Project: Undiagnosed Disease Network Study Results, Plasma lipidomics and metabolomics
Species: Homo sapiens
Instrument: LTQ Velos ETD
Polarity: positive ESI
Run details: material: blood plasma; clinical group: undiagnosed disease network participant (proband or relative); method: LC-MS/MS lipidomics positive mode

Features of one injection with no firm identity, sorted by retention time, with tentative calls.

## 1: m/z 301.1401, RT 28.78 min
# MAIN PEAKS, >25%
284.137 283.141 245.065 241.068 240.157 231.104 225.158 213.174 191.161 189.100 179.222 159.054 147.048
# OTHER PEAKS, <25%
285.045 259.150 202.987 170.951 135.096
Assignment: Ion formula probably C16H22NaO4+. This scan alone may not settle the call. Much of the strong signal is not assigned to this ion.

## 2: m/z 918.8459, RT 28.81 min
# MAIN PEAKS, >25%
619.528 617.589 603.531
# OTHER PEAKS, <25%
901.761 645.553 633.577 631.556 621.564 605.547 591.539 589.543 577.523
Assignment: C58H112NO6+; most likely C58H108O6 as [M+NH4]+. No structure assigned.

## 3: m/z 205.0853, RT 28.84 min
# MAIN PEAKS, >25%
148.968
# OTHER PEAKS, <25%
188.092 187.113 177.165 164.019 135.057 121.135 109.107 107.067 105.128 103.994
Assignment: Ion formula C12H13O3+; adduct and structure open. This scan alone may not settle the call. Much of the strong signal is not assigned to this ion.
